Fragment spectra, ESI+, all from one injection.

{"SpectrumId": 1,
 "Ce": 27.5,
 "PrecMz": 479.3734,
 "data": {"137.0599": [999, "C8H9O2+"],"125.0600": [852, "C7H9O2+"],"81.0707": [728, "C6H9+"],"95.0862": [599, "C7H11+"],"167.0705": [599, "C9H11O3+"],"69.0707": [529, "C5H9+"],"83.0863": [399, "C6H11+"],"97.1017": [397, "C7H13+"],"109.1016": [352, "C8H13+"],"55.0552": [311, "C4H7+"],"57.0708": [304, "C4H9+"],"127.0391": [288, "C6H7O3+"],"71.0500": [240, "C4H7O+"],"111.1172": [239, "C8H15+"],"123.1171": [233, "C9H15+"],"71.0864": [208, "C5H11+"],"85.1020": [169, "C6H13+"],"137.1327": [163, "C10H17+"],"335.3300": [152, "C23H43O+"],"67.0551": [140, "C5H7+"],"109.0654": [128, "C7H9O+"],"79.0551": [116, "C6H7+"]}}
Result: Likely formula C29H50O5 ([M+H]+, ion C29H51O5+). Confidence 0.79.

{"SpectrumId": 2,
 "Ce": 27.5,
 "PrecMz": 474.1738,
 "data": {"345.1307": [999, "C15H17N6O4+"],"132.0446": [227, "C8H6NO+"],"474.1728": [188, "C20H24N7O7+ (precursor)"],"302.1247": 138,"259.1191": [105, "C13H15N4O2+"],"151.0615": [79, "C6H7N4O+"],"284.1143": 61,"134.0603": [51, "C8H8NO+"],"242.0928": [47, "C13H12N3O2+"],"257.1026": 45,"194.0675": [43, "C7H8N5O2+"],"111.0557": 31,"327.1188": 29,"120.0445": 24,"126.0663": 20,"202.0979": 17,"230.0932": 17,"69.9034": 16,"137.0464": 16,"456.1613": 15,"346.1334": 13,"312.1239": 12}}
Result: [M+H]+ of C20H23N7O7, probably Folinic acid, Nc1nc(=O)c2c([nH]1)NCC(CNc1ccc(C(=O)NC(CCC(=O)O)C(=O)O)cc1)N2C=O. Confidence 0.71.
Ranked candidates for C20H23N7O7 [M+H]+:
Folinic acid, Nc1nc(=O)c2c([nH]1)NCC(CNc1ccc(C(=O)NC(CCC(=O)O)C(=O)O)cc1)N2C=O (0.71)
something else (0.29)

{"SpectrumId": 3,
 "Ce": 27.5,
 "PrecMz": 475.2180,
 "data": {"209.1537": [999, "C13H21O2+"],"227.1644": [607, "C13H23O3+"],"133.1014": [477, "C10H13+"],"109.0652": [427, "C7H9O+"],"191.1431": [407, "C13H19O+"],"85.0291": [395, "C4H5O2+"],"147.1169": [313, "C11H15+"],"173.1328": [265, "C13H17+"],"97.0654": [256, "C6H9O+"],"127.0393": [223, "C6H7O3+"],"105.0188": [212, "C3H5O4+"],"121.1017": [209, "C9H13+"],"153.0913": [203, "C9H13O2+"],"87.0083": [194, "C3H3O3+"],"105.0704": [182, "C8H9+"],"69.0343": [177, "C4H5O+"],"95.0497": [160, "C6H7O+"],"107.0860": [151, "C8H11+"],"109.1017": [150, "C8H13+"],"337.0704": 137,"81.0707": [126, "C6H9+"],"119.0858": [122, "C9H11+"]}}
Result: Likely formula C22H34O11 ([M+H]+, ion C22H35O11+). Confidence 0.86.

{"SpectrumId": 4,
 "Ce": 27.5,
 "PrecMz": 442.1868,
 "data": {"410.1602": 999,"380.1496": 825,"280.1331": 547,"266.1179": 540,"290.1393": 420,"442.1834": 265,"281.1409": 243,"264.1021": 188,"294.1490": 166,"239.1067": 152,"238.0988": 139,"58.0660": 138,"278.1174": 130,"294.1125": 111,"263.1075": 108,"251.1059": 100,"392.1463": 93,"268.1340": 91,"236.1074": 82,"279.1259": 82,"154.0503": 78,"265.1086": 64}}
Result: Losses from the precursor: CH4O to 410.1602, C6H10O5 to 280.1331, C8H13NO5 to 239.1067. Tentative formulas, best first: C24H28NO7+, score 0.88. If C24H28NO7+: main product ions: 410.1602 C23H24NO6+, 380.1496 C22H22NO5+, 294.1490 C19H20NO2+, 294.1125 C18H16NO3+, 290.1393 C16H20NO4+, 280.1331 C18H18NO2+, 278.1174 C18H16NO2+, 268.1340 C17H18NO2+, 266.1179 C17H16NO2+, 264.1021 C17H14NO2+, 263.1075 C18H15O2+, 239.1067 C16H15O2+, 236.1074 C16H14NO+, 154.0503 C7H8NO3+, 58.0660 C3H8N+. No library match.

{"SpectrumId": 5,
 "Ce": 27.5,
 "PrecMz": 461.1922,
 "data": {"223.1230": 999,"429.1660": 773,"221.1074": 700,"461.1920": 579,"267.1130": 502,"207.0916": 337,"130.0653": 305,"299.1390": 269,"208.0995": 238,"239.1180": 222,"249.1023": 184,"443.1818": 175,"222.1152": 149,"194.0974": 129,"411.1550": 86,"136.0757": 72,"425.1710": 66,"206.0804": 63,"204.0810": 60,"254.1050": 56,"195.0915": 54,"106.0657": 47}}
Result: Losses from the precursor: H2O to 443.1818, CH4O to 429.1660, C6H10O5 to 299.1390. Tentative formulas, best first: C23H29N2O8+, score 0.87. The first would be C23H28N2O8 as [M+H]+. If C23H29N2O8+: assigned ions: 443.1818 C23H27N2O7+, 429.1660 C22H25N2O7+, 425.1710 C23H25N2O6+, 411.1550 C22H23N2O6+, 299.1390 C17H19N2O3+, 267.1130 C16H15N2O2+, 249.1023 C16H13N2O+, 239.1180 C15H15N2O+, 223.1230 C15H15N2+, 221.1074 C15H13N2+, 207.0916 C14H11N2+, 204.0810 C15H10N+, 195.0915 C13H11N2+, 194.0974 C14H12N+, 136.0757 C8H10NO+, 130.0653 C9H8N+, 106.0657 C7H8N+. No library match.

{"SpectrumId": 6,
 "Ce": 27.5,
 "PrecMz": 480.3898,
 "data": {"57.0708": [999, "C4H9+"],"71.0864": [835, "C5H11+"],"85.1019": [722, "C6H13+"],"59.0501": [352, "C3H7O+"],"73.0292": [329, "C3H5O2+"],"271.2630": [193, "C17H35O2+"],"117.0914": [183, "C6H13O2+"],"213.2214": [172, "C14H29O+"],"99.1174": [139, "C7H15+"],"155.1795": [115, "C11H23+"],"113.1331": [53, "C8H17+"],"175.0966": [46, "C8H15O4+"],"101.0967": 37,"83.0862": 28,"69.0706": 27,"89.0602": 26,"97.1019": 24,"55.0552": 17,"435.3730": 17,"254.2484": 16,"117.0549": 15,"87.0448": 14}}
Result: Ion formula probably C25H54NO7+. Confidence 0.51.

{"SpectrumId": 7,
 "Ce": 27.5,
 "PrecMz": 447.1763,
 "data": {"415.1503": [999, "C21H23N2O7+ loss of CH4O"],"221.1075": [668, "C15H13N2+"],"239.1180": [524, "C15H15N2O+"],"267.1129": [389, "C16H15N2O2+"],"207.0919": [384, "C14H11N2+"],"223.1230": [376, "C15H15N2+"],"447.1770": [294, "C22H27N2O8+ (precursor)"],"254.1183": [99, "C16H16NO2+"],"208.0990": 96,"206.0828": 89,"194.0972": [75, "C14H12N+"],"249.1028": [73, "C16H13N2O+"],"130.0653": [67, "C9H8N+"],"220.0994": 66,"85.0291": [58, "C4H5O2+"],"137.0599": [55, "C8H9O2+"],"204.0805": [52, "C15H10N+"],"339.1336": [52, "C19H19N2O4+"],"222.1145": 43,"252.0903": 38,"219.0920": 37,"168.0809": 36}}
Result: Ion formula probably C22H27N2O8+. Confidence 0.52.

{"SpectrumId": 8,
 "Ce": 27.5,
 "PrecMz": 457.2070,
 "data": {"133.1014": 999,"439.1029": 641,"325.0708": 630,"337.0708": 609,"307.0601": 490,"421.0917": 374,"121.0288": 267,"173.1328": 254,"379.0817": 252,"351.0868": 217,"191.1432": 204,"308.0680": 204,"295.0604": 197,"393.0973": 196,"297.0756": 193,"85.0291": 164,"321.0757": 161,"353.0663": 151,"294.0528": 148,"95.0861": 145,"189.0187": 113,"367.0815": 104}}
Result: Reads as metal adduct ion. Confidence 0.51.

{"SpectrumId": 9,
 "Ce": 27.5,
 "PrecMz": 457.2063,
 "data": {"109.0652": [999, "C7H9O+"],"191.1431": [673, "C13H19O+"],"325.0706": 586,"133.1013": [576, "C10H13+"],"81.0706": [485, "C6H9+"],"209.1537": [400, "C13H21O2+"],"439.1024": 347,"173.1326": [307, "C13H17+"],"337.0703": 277,"379.0814": 263,"85.0291": [224, "C4H5O2+"],"307.0600": 215,"79.0549": [201, "C6H7+"],"127.0392": [183, "C6H7O3+"],"421.0921": 171,"131.0856": [170, "C10H11+"],"135.0805": [154, "C9H11O+"],"351.0864": 148,"295.0601": 146,"121.0287": [133, "C7H5O2+"],"353.0659": 132,"69.0343": [125, "C4H5O+"]}}
Result: Likely formula C22H32O10 ([M+H]+, ion C22H33O10+). Confidence 0.86.
Ranked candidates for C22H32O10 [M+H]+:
CC1=CC(=O)CC(C)(C)C1C=CC(C)OC1OC(COC(=O)CC(=O)O)C(O)C(O)C1O (in silico) (0.08)
CC(=O)C=CC1=C(C)CC(OC2OC(COC(=O)CC(=O)O)C(O)C(O)C2O)CC1(C)C (in silico) (0.04)
something else (0.88)

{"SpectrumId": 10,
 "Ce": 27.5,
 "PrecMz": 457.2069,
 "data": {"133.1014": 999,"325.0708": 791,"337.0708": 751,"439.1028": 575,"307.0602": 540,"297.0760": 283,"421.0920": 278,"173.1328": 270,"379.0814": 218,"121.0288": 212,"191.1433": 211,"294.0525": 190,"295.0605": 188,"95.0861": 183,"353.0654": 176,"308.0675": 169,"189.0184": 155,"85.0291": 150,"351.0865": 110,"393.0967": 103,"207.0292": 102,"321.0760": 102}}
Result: Reads as metal adduct ion. Confidence 0.51.

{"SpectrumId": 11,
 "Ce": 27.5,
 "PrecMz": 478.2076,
 "data": {"478.2076": [999, "C24H32NO9+ (precursor)"],"316.1544": [175, "C18H22NO4+"],"251.0923": [155, "C13H15O5+"],"250.0864": [133, "C16H12NO2+"],"266.1179": [112, "C17H16NO2+"],"207.0806": [89, "C15H11O+"],"268.1331": [80, "C17H18NO2+"],"284.1277": [76, "C17H18NO3+"],"206.0964": [71, "C15H12N+"],"179.0856": [66, "C14H11+"],"234.0911": [61, "C16H12NO+"],"239.1074": [57, "C16H15O2+"],"252.1016": [53, "C16H14NO2+"],"219.0813": [46, "C16H11O+"],"226.1005": 45,"224.0834": [42, "C15H12O2+•"],"235.0990": [39, "C16H13NO+•"],"267.1252": [35, "C17H17NO2+•"],"194.0727": [33, "C14H10O+•"],"191.0855": [30, "C15H11+"],"238.1002": 27,"85.0291": [26, "C4H5O2+"]}}
Result: Ion formula probably C24H32NO9+. Confidence 0.61.

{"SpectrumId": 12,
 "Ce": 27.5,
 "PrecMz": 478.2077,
 "data": {"164.0708": [999, "C9H10NO2+"],"478.2075": [305, "C24H32NO9+ (precursor)"],"326.1240": [88, "C15H20NO7+"],"151.0755": [59, "C9H11O2+"],"161.0600": [54, "C10H9O2+"],"316.1546": [45, "C18H22NO4+"],"143.0492": 36,"177.0548": 34,"85.0291": 21,"115.0547": 20,"299.1278": 17,"145.0285": 16,"69.0344": 15}}
Result: Ion formula probably C24H32NO9+. Confidence 0.70.

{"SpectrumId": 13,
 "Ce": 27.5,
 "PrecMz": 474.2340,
 "data": {"135.0806": [999, "C9H11O+"],"191.1431": [781, "C13H19O+"],"107.0860": [142, "C8H11+"],"91.0548": [55, "C7H7+"],"79.0549": [53, "C6H7+"],"95.0498": [53, "C6H7O+"],"173.1327": [50, "C13H17+"],"95.0861": [45, "C7H11+"],"117.0702": [42, "C9H9+"],"105.0704": 35,"109.0653": 31,"131.0858": 26,"93.0705": 25,"133.1014": 25,"55.0188": 22,"109.1014": 20,"69.0343": 18,"149.0960": 18,"115.0543": 15,"67.0551": 11,"209.1536": 11,"81.0707": 10}}
Result: Ion formula probably C22H36NO10+. This spectrum alone may not be enough to confirm it. Confidence 0.65.
Ranked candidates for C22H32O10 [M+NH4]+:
CC1=CC(=O)CC(C)(C)C1C=CC(C)OC1OC(COC(=O)CC(=O)O)C(O)C(O)C1O (in silico) (0.10)
something else (0.90)

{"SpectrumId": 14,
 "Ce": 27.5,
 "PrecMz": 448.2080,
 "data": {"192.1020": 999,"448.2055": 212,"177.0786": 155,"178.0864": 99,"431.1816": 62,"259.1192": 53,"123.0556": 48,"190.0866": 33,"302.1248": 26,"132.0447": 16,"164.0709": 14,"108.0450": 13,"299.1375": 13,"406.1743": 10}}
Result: Tentative formulas, best first: C22H30N3O7+, score 0.84; C23H34N3O2S2+, score 0.16. If C22H30N3O7+: peaks explained: 431.1816 C22H27N2O7+, 192.1020 C11H14NO2+, 178.0864 C10H12NO2+, 123.0556 C6H7N2O+. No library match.

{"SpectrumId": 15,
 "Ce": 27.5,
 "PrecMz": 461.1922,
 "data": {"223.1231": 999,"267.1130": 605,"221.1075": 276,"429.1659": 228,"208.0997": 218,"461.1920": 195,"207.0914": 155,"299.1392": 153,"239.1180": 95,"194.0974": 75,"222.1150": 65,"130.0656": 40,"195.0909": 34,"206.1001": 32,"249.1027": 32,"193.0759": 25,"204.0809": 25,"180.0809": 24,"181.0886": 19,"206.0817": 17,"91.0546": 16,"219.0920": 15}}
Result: Losses from the precursor: CH4O to 429.1659, C6H10O5 to 299.1392. Tentative formulas, best first: C23H29N2O8+, score 0.72. The first would be C23H28N2O8 as [M+H]+. If C23H29N2O8+: main product ions: 429.1659 C22H25N2O7+, 299.1392 C17H19N2O3+, 267.1130 C16H15N2O2+, 239.1180 C15H15N2O+, 223.1231 C15H15N2+, 221.1075 C15H13N2+, 207.0914 C14H11N2+, 194.0974 C14H12N+, 130.0656 C9H8N+. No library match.

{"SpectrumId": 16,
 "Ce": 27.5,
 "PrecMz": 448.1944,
 "data": {"448.1945": [999, "C19H26N7O6+ (precursor)"],"259.1191": [792, "C13H15N4O2+"],"302.1248": [303, "C14H16N5O3+"],"132.0446": [189, "C8H6NO+"],"406.1724": [151, "C18H24N5O6+ loss of CH2N2"],"202.0976": [140, "C11H12N3O+"],"120.0448": [111, "C7H6NO+"],"134.0603": [86, "C8H8NO+"],"126.0665": [85, "C5H8N3O+"],"284.1143": 84,"230.0926": [82, "C12H12N3O2+"],"192.1021": [75, "C11H14NO2+"],"301.1409": 74,"151.0616": [70, "C6H7N4O+"],"111.0558": [61, "C5H7N2O+"],"164.0708": [60, "C9H10NO2+"],"257.1040": [47, "C13H13N4O2+"],"232.1083": [40, "C12H14N3O2+"],"242.0932": [34, "C13H12N3O2+"],"216.1140": 30,"168.0880": 27,"277.1299": 20}}
Result: [M+H]+ of C19H25N7O6; best candidate, uncertain: NC1=NC2NCC(CNc3ccc(C(=O)NC(CCC(=O)O)C(=O)O)cc3)NC2C(=O)N1. Likely class: Carboxylic acids and derivatives. Confidence 0.57.
Ranked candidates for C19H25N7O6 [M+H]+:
NC1=NC2NCC(CNc3ccc(C(=O)NC(CCC(=O)O)C(=O)O)cc3)NC2C(=O)N1 (0.57)
something else (0.43)

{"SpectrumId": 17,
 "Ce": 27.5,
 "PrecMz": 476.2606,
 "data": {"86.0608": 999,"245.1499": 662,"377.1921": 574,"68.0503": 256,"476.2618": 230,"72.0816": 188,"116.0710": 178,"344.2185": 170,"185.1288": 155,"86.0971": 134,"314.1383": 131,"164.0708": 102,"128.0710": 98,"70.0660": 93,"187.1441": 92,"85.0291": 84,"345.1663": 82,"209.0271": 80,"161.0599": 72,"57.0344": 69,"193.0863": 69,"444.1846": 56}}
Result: Losses from the precursor: C5H8O4 to 344.2185. Low-mass fragments fit 128.0710 C6H10NO2+, 116.0710 C5H10NO2+, 86.0971 C5H12N+, 86.0608 C4H8NO+, 85.0291 C4H5O2+. No confident formula. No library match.

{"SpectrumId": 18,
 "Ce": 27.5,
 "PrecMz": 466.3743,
 "data": {"71.0864": [999, "C5H11+"],"57.0708": [950, "C4H9+"],"85.1019": [913, "C6H13+"],"73.0292": [493, "C3H5O2+"],"59.0501": [448, "C3H7O+"],"257.2481": [252, "C16H33O2+"],"199.2058": [237, "C13H27O+"],"117.0914": [160, "C6H13O2+"],"141.1641": [122, "C10H21+"],"99.1173": [94, "C7H15+"],"101.0965": [77, "C6H13O+"],"83.0862": [41, "C6H11+"],"175.0968": 37,"89.0602": 35,"466.3756": [28, "C24H52NO7+ (precursor)"],"69.0707": 26,"97.1014": 26,"55.0551": 24,"240.2317": 22,"421.3509": 22,"87.0447": 20,"117.0552": 18}}
Result: Likely formula C24H48O7 ([M+NH4]+, ion C24H52NO7+). Confidence 0.81.

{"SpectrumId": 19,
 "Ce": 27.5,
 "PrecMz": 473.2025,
 "data": {"207.1382": [999, "C13H19O2+"],"85.0291": [844, "C4H5O2+"],"95.0861": [637, "C7H11+"],"123.1171": [589, "C9H15+"],"225.1488": [440, "C13H21O3+"],"341.0653": 348,"149.0963": [305, "C10H13O+"],"67.0551": [225, "C5H7+"],"189.1277": [211, "C13H17O+"],"123.0810": [210, "C8H11O+"],"455.0981": 206,"127.0392": [198, "C6H7O3+"],"323.0549": 194,"353.0656": 175,"395.0762": 166,"119.0858": [162, "C9H11+"],"69.0344": [157, "C4H5O+"],"81.0343": [154, "C5H5O+"],"81.0706": [154, "C6H9+"],"89.0603": [149, "C4H9O2+"],"97.0290": [149, "C5H5O2+"],"105.0187": [147, "C3H5O4+"]}}
Result: Ion formula probably C22H33O11+. Confidence 0.88.

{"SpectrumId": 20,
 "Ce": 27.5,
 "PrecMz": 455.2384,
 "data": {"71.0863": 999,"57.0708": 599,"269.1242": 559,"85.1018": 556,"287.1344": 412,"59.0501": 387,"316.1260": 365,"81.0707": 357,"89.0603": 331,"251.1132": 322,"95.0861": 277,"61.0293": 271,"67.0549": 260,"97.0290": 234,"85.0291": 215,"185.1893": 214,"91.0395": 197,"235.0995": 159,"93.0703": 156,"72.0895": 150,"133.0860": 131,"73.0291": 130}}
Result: Low-mass fragments fit 133.0860 C6H13O3+, 97.0290 C5H5O2+, 95.0861 C7H11+, 93.0703 C7H9+, 91.0395 C3H7O3+, 89.0603 C4H9O2+, 85.1018 C6H13+, 85.0291 C4H5O2+, 73.0291 C3H5O2+, 67.0549 C5H7+. No confident formula. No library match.

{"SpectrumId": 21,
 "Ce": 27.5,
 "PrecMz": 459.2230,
 "data": {"135.1170": [999, "C10H15+"],"109.1016": [943, "C8H13+"],"211.1695": [719, "C13H23O2+"],"193.1590": [705, "C13H21O+"],"175.1484": [460, "C13H19+"],"119.0859": [382, "C9H11+"],"95.0861": [289, "C7H11+"],"133.1015": [247, "C10H13+"],"107.0860": [196, "C8H11+"],"137.0963": [163, "C9H13O+"],"67.0551": [149, "C5H7+"],"81.0706": [149, "C6H9+"],"121.1015": [138, "C9H13+"],"123.0808": [116, "C8H11O+"],"69.0707": [114, "C5H9+"],"151.1483": [104, "C11H19+"],"69.0343": [101, "C4H5O+"],"85.0291": [97, "C4H5O2+"],"83.0499": [93, "C5H7O+"],"93.0706": [82, "C7H9+"],"109.0652": [82, "C7H9O+"],"123.1171": [80, "C9H15+"]}}
Result: [M+H]+ of C22H34O10; a weak lead is CC1=CC(=O)CC(C)(C)C1CCC(C)OC1OC(COC(=O)CC(=O)O)C(O)C(O)C1O or something close to it. Likely class: Fatty Acyls. Confidence 0.69.
Ranked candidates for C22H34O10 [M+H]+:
CC1=CC(=O)CC(C)(C)C1CCC(C)OC1OC(COC(=O)CC(=O)O)C(O)C(O)C1O (0.69)
something else (0.31)

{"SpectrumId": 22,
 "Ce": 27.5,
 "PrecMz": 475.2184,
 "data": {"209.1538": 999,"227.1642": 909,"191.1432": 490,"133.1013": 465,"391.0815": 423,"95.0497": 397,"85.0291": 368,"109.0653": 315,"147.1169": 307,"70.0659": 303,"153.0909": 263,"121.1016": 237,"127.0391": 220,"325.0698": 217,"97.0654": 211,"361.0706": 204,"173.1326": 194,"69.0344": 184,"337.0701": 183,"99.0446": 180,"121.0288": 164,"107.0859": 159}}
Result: Low-mass fragments fit 173.1326 C13H17+, 147.1169 C11H15+, 133.1013 C10H13+, 127.0391 C6H7O3+, 121.1016 C9H13+, 109.0653 C7H9O+, 107.0859 C8H11+, 99.0446 C5H7O2+, 97.0654 C6H9O+, 95.0497 C6H7O+, 85.0291 C4H5O2+. No confident formula. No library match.

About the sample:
Study organism: Erythrina variegata
Instrument: Q Exactive
Data set: Reference metabolome of Erythrina variegata, several tissues, redundant spectra removed
